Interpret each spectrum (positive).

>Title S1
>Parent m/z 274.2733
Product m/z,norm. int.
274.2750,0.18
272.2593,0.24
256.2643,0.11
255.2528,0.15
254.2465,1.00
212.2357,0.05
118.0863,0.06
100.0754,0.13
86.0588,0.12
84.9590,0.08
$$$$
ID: Fragment formulas: 100.0754 C5H10NO+, 86.0588 C4H8NO+. The ion is C16H36NO2+. It comes off at 5.3 min.

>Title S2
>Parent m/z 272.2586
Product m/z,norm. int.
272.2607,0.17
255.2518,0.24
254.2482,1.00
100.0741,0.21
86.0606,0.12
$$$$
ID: Losses from the precursor: H2O to 254.2482. Assigned ions: 254.2482 C16H32NO+, 86.0606 C4H8NO+. Likely formula C16H33NO2 ([M+H]+, ion C16H34NO2+). It comes off at 5.3 min.
Chance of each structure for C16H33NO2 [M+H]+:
- CCCCCCCCCCCCN1CCOC(O)C1 (in silico), p=0.11
- other, p=0.89

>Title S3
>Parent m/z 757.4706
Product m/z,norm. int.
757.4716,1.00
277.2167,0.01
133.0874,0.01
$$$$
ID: The ion is C38H70NaO13+. This ion alone may not settle the call. It comes off at 6.6 min.

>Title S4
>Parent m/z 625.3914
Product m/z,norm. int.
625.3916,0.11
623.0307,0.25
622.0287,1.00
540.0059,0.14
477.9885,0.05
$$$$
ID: The ion is C32H58NaO10+. This ion alone may not settle the call. Some main peaks are unassigned, so the spectrum may be mixed. It comes off at 6.7 min.

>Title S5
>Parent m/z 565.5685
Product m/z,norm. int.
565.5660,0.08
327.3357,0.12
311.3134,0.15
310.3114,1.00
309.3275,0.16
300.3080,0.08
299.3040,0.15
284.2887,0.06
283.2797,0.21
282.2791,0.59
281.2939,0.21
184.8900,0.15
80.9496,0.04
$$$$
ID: Fragment formulas: 327.3357 C20H43N2O+, 310.3114 C20H40NO+, 309.3275 C20H41N2+, 299.3040 C18H39N2O+, 282.2791 C18H36NO+, 281.2939 C18H37N2+. Likely N-[2-(hexadecanoylamino)ethyl]octadecanamide, CCCCCCCCCCCCCCCCCC(=O)NCCNC(=O)CCCCCCCCCCCCCCC or a close isomer (C36H72N2O2, [M+H]+). It comes off at 9.1 min.
Chance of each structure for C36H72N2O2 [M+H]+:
- N-[2-(hexadecanoylamino)ethyl]octadecanamide, CCCCCCCCCCCCCCCCCC(=O)NCCNC(=O)CCCCCCCCCCCCCCC, p=0.73
- other, p=0.27

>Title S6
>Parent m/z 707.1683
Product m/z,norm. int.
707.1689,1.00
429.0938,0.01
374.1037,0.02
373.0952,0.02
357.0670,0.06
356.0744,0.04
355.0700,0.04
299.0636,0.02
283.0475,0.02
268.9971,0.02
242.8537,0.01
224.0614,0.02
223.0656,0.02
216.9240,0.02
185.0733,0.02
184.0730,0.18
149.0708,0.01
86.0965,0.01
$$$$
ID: Likely siloxane background ion. A better scan would help confirm this. It comes off at 9.3 min.

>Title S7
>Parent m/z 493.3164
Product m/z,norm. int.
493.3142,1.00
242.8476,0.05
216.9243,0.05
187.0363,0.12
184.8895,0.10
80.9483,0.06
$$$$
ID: Ion formula probably C26H46NaO7+. This ion alone may not settle the call. It comes off at 9.8 min.

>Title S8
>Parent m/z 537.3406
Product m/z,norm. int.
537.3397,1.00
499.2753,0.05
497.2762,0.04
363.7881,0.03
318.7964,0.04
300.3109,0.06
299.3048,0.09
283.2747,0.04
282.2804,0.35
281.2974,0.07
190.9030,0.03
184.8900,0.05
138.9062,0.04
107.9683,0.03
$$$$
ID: Ion formula probably C28H50NaO8+. This ion alone may not settle the call. It comes off at 10.2 min.

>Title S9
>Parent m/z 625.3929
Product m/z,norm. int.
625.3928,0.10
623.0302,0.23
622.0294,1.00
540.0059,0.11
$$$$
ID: Ion formula probably C32H58NaO10+. This ion alone may not settle the call. Some main peaks are unassigned, so the spectrum may be mixed. It comes off at 10.3 min.

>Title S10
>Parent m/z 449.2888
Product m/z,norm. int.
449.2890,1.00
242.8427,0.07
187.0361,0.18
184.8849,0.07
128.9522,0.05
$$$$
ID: The ion is C24H42NaO6+. This ion alone may not settle the call. It comes off at 10.4 min.

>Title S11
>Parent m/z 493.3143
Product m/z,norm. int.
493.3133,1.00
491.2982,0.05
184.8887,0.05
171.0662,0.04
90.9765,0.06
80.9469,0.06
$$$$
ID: The ion is C26H46NaO7+. This ion alone may not settle the call. It comes off at 10.4 min.

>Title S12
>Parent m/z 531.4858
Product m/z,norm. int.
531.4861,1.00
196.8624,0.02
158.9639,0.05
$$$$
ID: The ion is C32H64N2NaO2+. This ion alone may not settle the call. It comes off at 10.5 min.

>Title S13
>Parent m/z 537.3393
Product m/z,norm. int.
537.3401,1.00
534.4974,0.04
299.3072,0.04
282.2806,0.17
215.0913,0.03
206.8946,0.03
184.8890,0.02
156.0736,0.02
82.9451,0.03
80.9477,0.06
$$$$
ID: Ion formula probably C28H50NaO8+. This ion alone may not settle the call. It comes off at 10.7 min.

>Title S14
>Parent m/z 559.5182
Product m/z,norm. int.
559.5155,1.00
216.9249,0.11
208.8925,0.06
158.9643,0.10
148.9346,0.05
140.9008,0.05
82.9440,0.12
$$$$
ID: Likely inorganic or metal-containing ion. A better scan would help confirm this. It comes off at 10.8 min.

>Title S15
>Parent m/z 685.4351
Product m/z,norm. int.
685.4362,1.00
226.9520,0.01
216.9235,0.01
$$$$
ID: The ion is C42H63NaO4P+. This ion alone may not settle the call. It comes off at 10.8 min.

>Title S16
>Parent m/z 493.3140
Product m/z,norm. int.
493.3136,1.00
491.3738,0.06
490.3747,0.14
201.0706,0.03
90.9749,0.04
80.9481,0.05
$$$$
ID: The ion is C26H46NaO7+. This ion alone may not settle the call. It comes off at 10.9 min.

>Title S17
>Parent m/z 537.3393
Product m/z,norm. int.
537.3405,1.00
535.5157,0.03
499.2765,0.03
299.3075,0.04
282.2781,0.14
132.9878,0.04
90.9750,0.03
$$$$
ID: Ion formula probably C28H50NaO8+. This ion alone may not settle the call. It comes off at 11.2 min.

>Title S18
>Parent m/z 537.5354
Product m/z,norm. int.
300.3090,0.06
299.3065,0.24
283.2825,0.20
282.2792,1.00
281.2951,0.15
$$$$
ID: Fragments: 299.3065 C18H39N2O+, 282.2792 C18H36NO+, 281.2951 C18H37N2+. [M+H]+ of C34H68N2O2; a weak lead is N-[2-(hexadecanoylamino)ethyl]hexadecanamide, CCCCCCCCCCCCCCCC(=O)NCCNC(=O)CCCCCCCCCCCCCCC or something close to it. It comes off at 11.3 min.
Chance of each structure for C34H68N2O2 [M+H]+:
- N-[2-(hexadecanoylamino)ethyl]hexadecanamide, CCCCCCCCCCCCCCCC(=O)NCCNC(=O)CCCCCCCCCCCCCCC, p=0.68
- other, p=0.32

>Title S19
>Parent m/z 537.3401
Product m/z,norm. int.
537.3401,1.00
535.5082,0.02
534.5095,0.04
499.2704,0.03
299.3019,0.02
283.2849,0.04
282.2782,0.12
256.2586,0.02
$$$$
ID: Ion formula probably C28H50NaO8+. This ion alone may not settle the call. It comes off at 11.8 min.

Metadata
Mass spectrometer: maXis
Run type: blank
Method: C18 RP-UHPLC, Bruker maXis Impact
Project: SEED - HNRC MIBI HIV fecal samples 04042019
